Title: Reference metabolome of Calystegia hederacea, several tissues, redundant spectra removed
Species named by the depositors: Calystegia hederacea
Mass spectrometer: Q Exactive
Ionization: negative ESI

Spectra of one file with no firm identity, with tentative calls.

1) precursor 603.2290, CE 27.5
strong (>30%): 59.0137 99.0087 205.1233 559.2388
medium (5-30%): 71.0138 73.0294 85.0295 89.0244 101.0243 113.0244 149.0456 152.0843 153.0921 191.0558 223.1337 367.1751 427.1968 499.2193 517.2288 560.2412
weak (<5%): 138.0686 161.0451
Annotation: C27H39O15-; most likely C27H40O15 as [M-H]-. No structure assigned. Estimated probability 0.98.
Structure candidates for C27H40O15 [M-H]-, most likely first: CC1=CC(=O)CC(C)(C)C1(O)C=CC(C)OC1OC(COC(=O)CC(=O)O)C(O)C(O)C1OC1OCC(O)(CO)C1O (in silico) 0.11 | something else 0.89
Peaks: 59.0137 C2H3O2- | 71.0138 C3H3O2- | 73.0294 C3H5O2- | 85.0295 C4H5O2- | 89.0244 C3H5O3- | 99.0087 C4H3O3- | 101.0243 C4H5O3- | 113.0244 C5H5O3- | 149.0456 C5H9O5- | 152.0843 C9H12O2-• | 153.0921 C9H13O2- | 161.0451 C6H9O5- | 191.0558 C7H11O6- | 205.1233 C13H17O2- | 223.1337 C13H19O3- | 499.2193 C24H35O11- | 517.2288 C24H37O12- loss of C3H2O3

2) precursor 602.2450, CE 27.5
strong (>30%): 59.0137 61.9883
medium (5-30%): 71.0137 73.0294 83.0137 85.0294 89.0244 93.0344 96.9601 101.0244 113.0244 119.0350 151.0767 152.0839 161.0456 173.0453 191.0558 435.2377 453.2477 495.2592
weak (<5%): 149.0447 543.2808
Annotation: Tentative composition C27H40NO14-. Estimated probability 0.51.
Peaks: 59.0137 C2H3O2- | 71.0137 C3H3O2- | 73.0294 C3H5O2- | 83.0137 C4H3O2- | 85.0294 C4H5O2- | 89.0244 C3H5O3- | 93.0344 C6H5O- | 101.0244 C4H5O3- | 113.0244 C5H5O3- | 119.0350 C4H7O4- | 151.0767 C9H11O2- | 161.0456 C6H9O5- | 173.0453 C7H9O5- | 191.0558 C7H11O6-

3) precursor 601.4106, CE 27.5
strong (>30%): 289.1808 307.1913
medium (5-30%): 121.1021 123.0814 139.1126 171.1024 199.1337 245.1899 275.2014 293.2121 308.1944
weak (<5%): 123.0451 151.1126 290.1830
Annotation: Tentative composition C36H57O7-. Estimated probability 0.51.
Peaks: 121.1021 C9H13- | 123.0814 C8H11O- | 139.1126 C9H15O- | 151.1126 C10H15O- | 171.1024 C9H15O3- | 199.1337 C11H19O3- | 275.2014 C18H27O2- | 289.1808 C18H25O3- | 293.2121 C18H29O3- | 307.1913 C18H27O4-

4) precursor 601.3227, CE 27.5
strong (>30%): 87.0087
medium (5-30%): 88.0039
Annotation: C30H49O12-; most likely C30H50O12 as [M-H]-. No structure assigned. Estimated probability 0.75.
Structure candidates for C30H50O12 [M-H]-, most likely first: CCC=CCC=CCC=CCCCCCCCC(=O)OCC1OC(OC2(CO)OC(CO)C(O)C2O)C(O)C(O)C1O 0.18 | CCC=CCC=CCC=CCCCCCCCC(=O)OCC1(OC2OC(CO)C(O)C(O)C2O)OC(CO)C(O)C1O 0.10 | CCC=CCC=CCC=CCCCCCCCC(=O)OCC1OC(CO)(OC2OC(CO)C(O)C(O)C2O)C(O)C1O 0.06 | something else 0.66
Peaks: 87.0087 C3H3O3-

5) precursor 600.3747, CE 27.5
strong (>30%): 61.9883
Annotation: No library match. Ranked ion formulas (unconfirmed): C31H54NO10- (67% of fragment height).

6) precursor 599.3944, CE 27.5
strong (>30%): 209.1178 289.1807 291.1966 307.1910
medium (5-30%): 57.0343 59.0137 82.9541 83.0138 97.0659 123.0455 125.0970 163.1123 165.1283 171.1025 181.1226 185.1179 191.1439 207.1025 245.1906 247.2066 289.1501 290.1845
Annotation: Tentative composition C36H55O7-. Estimated probability 0.77.
Peaks: 57.0343 C3H5O- | 59.0137 C2H3O2- | 83.0138 C4H3O2- | 97.0659 C6H9O- | 123.0455 C7H7O2- | 125.0970 C8H13O- | 163.1123 C11H15O- | 165.1283 C11H17O- | 171.1025 C9H15O3- | 185.1179 C10H17O3- | 191.1439 C13H19O- | 207.1025 C12H15O3- | 247.2066 C17H27O- | 289.1807 C18H25O3- | 291.1966 C18H27O3-

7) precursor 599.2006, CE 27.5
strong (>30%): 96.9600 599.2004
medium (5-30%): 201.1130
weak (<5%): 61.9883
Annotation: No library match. Ranked ion formulas (unconfirmed): C29H35N4O6S2- (100% of fragment height).

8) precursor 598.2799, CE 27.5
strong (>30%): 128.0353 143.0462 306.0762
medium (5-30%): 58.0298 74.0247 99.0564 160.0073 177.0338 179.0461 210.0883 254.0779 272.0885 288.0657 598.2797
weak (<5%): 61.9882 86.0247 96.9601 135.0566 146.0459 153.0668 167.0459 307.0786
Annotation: C28H44N3O9S-; most likely C28H45N3O9S as [M-H]-. No structure assigned. Class: Carboxylic acids and derivatives. Estimated probability 0.71.
Peaks: 58.0298 C2H4NO- | 74.0247 C2H4NO2- | 86.0247 C3H4NO2- | 99.0564 C4H7N2O- | 128.0353 C5H6NO3- | 135.0566 C7H7N2O- | 143.0462 C5H7N2O3- | 146.0459 C5H8NO4- | 160.0073 C5H6NO3S- | 167.0459 C7H7N2O3- | 179.0461 C8H7N2O3- | 210.0883 C9H12N3O3- | 254.0779 C16H14OS-• | 272.0885 C16H16O2S-• | 288.0657 C10H14N3O5S- | 306.0762 C15H14O7-• | 598.2797 precursor

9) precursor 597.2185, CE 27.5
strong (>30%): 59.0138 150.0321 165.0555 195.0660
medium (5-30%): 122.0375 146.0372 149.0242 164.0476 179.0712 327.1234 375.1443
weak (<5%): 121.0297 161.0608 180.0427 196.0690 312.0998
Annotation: [M+CH3COO]- of C26H34O12; a weak lead is Citrusin A, COc1cc(C=CCO)ccc1OC(CO)C(O)c1ccc(OC2OC(CO)C(O)C(O)C2O)c(OC)c1 or something close to it. Class: Lignan glycosides. Estimated probability 0.53.
Structure candidates for C26H34O12 [M+CH3COO]-, most likely first: Citrusin A, COc1cc(C=CCO)ccc1OC(CO)C(O)c1ccc(OC2OC(CO)C(O)C(O)C2O)c(OC)c1 0.53 | COc1ccc(C=CCO)cc1OC(CO)C(O)c1ccc(OC2OC(CO)C(O)C(O)C2O)c(OC)c1 0.08 | COc1cc(C(O)C(CO)Oc2ccc(C=CCOC3OC(CO)C(O)C(O)C3O)cc2OC)ccc1O 0.03 | something else 0.36
Peaks: 59.0138 C2H3O2- | 121.0297 C7H5O2- | 149.0242 C8H5O3- | 150.0321 C8H6O3-• | 165.0555 C9H9O3- | 179.0712 C10H11O3- | 195.0660 C10H11O4-

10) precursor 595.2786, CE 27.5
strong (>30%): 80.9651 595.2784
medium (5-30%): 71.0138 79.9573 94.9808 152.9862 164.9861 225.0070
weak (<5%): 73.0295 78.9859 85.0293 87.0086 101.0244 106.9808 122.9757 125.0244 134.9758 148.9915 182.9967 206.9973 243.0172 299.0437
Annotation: Tentatively the lipid SQMG 18:2;O (C27H48O12S, [M-H]-). Estimated probability 0.51.
Peaks: 71.0138 C3H3O2- | 78.9859 CH3O2S- | 80.9651 HO3S- | 87.0086 C3H3O3- | 94.9808 CH3O3S- | 101.0244 C4H5O3- | 106.9808 C2H3O3S- | 122.9757 C2H3O4S- | 125.0244 C6H5O3- | 134.9758 C3H3O4S- | 148.9915 C4H5O4S- | 152.9862 C3H5O5S- | 164.9861 C4H5O5S- | 182.9967 C4H7O6S- | 206.9973 C6H7O6S- | 595.2784 precursor

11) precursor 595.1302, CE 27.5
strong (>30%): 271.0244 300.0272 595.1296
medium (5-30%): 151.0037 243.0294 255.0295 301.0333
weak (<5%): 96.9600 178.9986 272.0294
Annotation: C26H27O16-; most likely C26H28O16 as [M-H]-. No structure assigned.

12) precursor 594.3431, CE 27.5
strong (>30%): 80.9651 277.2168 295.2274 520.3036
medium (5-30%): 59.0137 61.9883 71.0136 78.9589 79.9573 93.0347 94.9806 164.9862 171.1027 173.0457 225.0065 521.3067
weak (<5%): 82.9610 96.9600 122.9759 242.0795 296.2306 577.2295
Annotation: The ion is C28H53NO10P-.

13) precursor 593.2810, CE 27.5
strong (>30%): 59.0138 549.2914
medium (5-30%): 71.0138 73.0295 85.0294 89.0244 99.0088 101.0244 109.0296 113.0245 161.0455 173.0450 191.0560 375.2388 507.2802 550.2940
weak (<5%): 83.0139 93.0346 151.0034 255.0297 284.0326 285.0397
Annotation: C27H45O14-; most likely C27H46O14 as [M-H]-. No structure assigned. Estimated probability 0.87.
Peaks: 59.0138 C2H3O2- | 71.0138 C3H3O2- | 73.0295 C3H5O2- | 83.0139 C4H3O2- | 85.0294 C4H5O2- | 89.0244 C3H5O3- | 93.0346 C6H5O- | 99.0088 C4H3O3- | 101.0244 C4H5O3- | 109.0296 C6H5O2- | 113.0245 C5H5O3- | 161.0455 C6H9O5- | 173.0450 C7H9O5- | 191.0560 C7H11O6- | 375.2388 C19H35O7- | 549.2914 C26H45O12- loss of CO2

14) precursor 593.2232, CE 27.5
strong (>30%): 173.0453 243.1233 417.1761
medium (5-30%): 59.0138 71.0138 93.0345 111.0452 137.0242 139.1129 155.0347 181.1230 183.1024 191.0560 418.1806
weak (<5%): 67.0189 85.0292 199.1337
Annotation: Tentative composition C29H37O13-. Estimated probability 0.57.
Peaks: 59.0138 C2H3O2- | 67.0189 C4H3O- | 71.0138 C3H3O2- | 93.0345 C6H5O- | 111.0452 C6H7O2- | 137.0242 C7H5O3- | 139.1129 C9H15O- | 155.0347 C7H7O4- | 173.0453 C7H9O5- | 181.1230 C11H17O2- | 183.1024 C10H15O3- | 191.0560 C7H11O6- | 199.1337 C11H19O3-

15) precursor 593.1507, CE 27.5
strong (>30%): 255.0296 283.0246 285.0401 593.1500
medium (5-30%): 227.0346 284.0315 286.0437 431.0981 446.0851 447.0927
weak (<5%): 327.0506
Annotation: The ion is C27H29O15-.
